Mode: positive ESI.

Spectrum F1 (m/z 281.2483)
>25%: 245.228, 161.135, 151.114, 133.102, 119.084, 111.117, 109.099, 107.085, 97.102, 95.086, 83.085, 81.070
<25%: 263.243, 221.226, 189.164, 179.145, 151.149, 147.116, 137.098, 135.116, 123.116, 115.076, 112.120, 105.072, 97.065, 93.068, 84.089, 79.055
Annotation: The ion is C18H33O2+. Class: Fatty Acyls. RT = 332 s

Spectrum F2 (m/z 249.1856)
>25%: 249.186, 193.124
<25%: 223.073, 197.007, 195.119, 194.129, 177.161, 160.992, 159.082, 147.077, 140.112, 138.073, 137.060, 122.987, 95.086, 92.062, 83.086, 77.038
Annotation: Best ion formula, uncertain: C16H25O2+. A better scan would help confirm this. RT = 318 s

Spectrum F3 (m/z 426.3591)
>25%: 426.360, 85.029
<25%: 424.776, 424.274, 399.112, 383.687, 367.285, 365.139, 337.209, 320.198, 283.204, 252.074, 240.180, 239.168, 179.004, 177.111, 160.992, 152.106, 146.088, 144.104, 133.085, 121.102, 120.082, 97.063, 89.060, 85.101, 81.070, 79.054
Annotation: Assigned ions: 367.285 C22H39O4+, 85.029 C4H5O2+. Best ion formula, uncertain: C25H48NO4+. RT = 334 s

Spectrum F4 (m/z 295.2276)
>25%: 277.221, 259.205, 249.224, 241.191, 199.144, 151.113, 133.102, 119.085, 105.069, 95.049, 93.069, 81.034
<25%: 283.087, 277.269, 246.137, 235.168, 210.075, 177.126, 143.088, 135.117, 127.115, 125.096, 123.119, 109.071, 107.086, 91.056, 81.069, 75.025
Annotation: The ion is C18H31O3+. RT = 336 s

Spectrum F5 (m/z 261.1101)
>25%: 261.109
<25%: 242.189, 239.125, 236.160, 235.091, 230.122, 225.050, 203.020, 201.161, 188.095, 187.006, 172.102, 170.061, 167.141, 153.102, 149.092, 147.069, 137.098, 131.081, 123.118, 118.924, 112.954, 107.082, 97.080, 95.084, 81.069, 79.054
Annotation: Best ion formula, uncertain: C13H18NaO4+. This ion alone may not settle the call. RT = 323 s

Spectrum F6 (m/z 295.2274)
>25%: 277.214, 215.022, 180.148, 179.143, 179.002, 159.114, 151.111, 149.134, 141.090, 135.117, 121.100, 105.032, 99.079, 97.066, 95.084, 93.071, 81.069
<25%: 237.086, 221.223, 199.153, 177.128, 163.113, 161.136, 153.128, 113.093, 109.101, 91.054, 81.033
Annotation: The ion is C18H31O3+. RT = 326 s

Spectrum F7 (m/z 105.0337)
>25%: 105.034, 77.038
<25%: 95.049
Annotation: The ion is C7H5O+. A better scan would help confirm this. RT = 328 s.
Structure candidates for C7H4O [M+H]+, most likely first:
- bicyclo[3.1.0]hexa-1,3,5-triene-2-carbaldehyde, O=Cc1ccc2cc1-2, p=0.07
- bicyclo[2.2.1]hepta-1(6),3,5-trien-2-one, O=C1C=C2C=C=C1C2, p=0.04
- hept-1-en-3,5-diyn-1-one, CC#CC#CC=C=O, p=0.03
- not listed, p=0.86

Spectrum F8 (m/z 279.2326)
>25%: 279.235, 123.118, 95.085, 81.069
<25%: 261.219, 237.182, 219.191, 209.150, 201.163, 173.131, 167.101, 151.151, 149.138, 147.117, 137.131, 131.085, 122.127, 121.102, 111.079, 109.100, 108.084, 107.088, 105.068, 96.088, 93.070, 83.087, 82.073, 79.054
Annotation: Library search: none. No formula scored well. Fragments with one fitting formula: 121.102 C9H13+, 95.085 C7H11+, 93.070 C7H9+, 81.069 C6H9+, 79.054 C6H7+. RT = 317 s

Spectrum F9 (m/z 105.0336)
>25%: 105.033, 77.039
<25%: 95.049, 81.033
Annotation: The ion is C7H5O+. A better scan would help confirm this. RT = 327 s.
Structure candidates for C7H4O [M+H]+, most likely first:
- bicyclo[3.1.0]hexa-1,3,5-triene-2-carbaldehyde, O=Cc1ccc2cc1-2, p=0.07
- bicyclo[2.2.1]hepta-1(6),3,5-trien-2-one, O=C1C=C2C=C=C1C2, p=0.04
- hept-1-en-3,5-diyn-1-one, CC#CC#CC=C=O, p=0.03
- not listed, p=0.86

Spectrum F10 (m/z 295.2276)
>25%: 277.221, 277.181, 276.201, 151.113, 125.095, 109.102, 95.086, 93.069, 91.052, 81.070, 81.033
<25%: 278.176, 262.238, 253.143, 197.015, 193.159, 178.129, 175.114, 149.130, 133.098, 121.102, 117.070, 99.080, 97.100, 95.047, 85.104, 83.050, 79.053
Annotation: The ion is C18H31O3+. RT = 335 s

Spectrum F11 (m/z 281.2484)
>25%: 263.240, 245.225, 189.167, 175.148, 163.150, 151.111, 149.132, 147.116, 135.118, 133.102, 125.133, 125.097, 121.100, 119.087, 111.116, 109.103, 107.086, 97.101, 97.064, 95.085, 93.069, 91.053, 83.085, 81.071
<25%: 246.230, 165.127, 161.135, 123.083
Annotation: The ion is C18H33O2+. A better scan would help confirm this. RT = 331 s

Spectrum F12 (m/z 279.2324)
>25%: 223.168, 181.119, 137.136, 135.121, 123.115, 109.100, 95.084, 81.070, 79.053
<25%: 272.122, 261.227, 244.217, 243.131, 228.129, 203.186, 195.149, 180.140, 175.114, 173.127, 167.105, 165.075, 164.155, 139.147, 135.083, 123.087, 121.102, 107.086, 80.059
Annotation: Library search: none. No formula scored well. Fragments with one fitting formula: 107.086 C8H11+, 81.070 C6H9+. RT = 316 s

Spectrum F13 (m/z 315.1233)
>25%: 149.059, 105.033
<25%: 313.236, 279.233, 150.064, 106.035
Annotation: [M+H]+ of C18H18O5, probably Diethylene glycol dibenzoate, O=C(OCCOCCOC(=O)c1ccccc1)c1ccccc1. A better scan would help confirm this. RT = 315 s.
Structure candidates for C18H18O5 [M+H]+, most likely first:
- Diethylene glycol dibenzoate, O=C(OCCOCCOC(=O)c1ccccc1)c1ccccc1, p=0.87
- not listed, p=0.13

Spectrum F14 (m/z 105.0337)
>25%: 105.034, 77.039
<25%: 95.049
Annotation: The ion is C7H5O+. A better scan would help confirm this. RT = 331 s.
Structure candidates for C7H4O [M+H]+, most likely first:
- bicyclo[3.1.0]hexa-1,3,5-triene-2-carbaldehyde, O=Cc1ccc2cc1-2, p=0.07
- bicyclo[2.2.1]hepta-1(6),3,5-trien-2-one, O=C1C=C2C=C=C1C2, p=0.04
- hept-1-en-3,5-diyn-1-one, CC#CC#CC=C=O, p=0.03
- not listed, p=0.86

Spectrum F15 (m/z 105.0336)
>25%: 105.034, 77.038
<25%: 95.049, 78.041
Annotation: The ion is C7H5O+. A better scan would help confirm this. RT = 330 s.
Structure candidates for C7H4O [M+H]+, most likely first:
- bicyclo[3.1.0]hexa-1,3,5-triene-2-carbaldehyde, O=Cc1ccc2cc1-2, p=0.07
- bicyclo[2.2.1]hepta-1(6),3,5-trien-2-one, O=C1C=C2C=C=C1C2, p=0.04
- hept-1-en-3,5-diyn-1-one, CC#CC#CC=C=O, p=0.03
- not listed, p=0.86

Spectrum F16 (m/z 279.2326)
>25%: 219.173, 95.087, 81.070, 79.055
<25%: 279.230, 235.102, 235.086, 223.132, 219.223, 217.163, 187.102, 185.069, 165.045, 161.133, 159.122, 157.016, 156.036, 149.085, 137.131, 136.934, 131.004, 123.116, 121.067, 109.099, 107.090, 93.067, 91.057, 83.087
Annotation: Fragments: 161.133 C12H17+, 81.070 C6H9+, 79.055 C6H7+. The ion is C18H31O2+. RT = 324 s

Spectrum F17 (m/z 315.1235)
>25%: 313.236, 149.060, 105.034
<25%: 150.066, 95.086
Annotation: [M+H]+ of C18H18O5, probably Diethylene glycol dibenzoate, O=C(OCCOCCOC(=O)c1ccccc1)c1ccccc1. RT = 316 s.
Structure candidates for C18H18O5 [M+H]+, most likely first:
- Diethylene glycol dibenzoate, O=C(OCCOCCOC(=O)c1ccccc1)c1ccccc1, p=0.83
- not listed, p=0.17

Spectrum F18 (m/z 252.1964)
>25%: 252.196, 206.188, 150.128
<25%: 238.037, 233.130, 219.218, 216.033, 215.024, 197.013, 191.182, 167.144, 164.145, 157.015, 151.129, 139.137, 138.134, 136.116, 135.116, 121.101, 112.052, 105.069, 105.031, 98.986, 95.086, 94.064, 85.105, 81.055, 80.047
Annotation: The ion is C15H26NO2+. RT = 326 s

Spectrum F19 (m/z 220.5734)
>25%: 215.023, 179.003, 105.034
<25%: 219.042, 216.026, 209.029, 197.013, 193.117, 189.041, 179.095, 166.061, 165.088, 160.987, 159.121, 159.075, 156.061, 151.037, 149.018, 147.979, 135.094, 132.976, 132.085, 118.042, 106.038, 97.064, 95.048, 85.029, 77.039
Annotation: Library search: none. No formula scored well. RT = 326 s

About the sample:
Organism or sample type: Homo sapiens
Mass spectrometer: maXis
Run details: extract: 90% EtOH; material: stool; clinical group: vaginal birth; treatment: antibiotic use within <1 week
Dataset: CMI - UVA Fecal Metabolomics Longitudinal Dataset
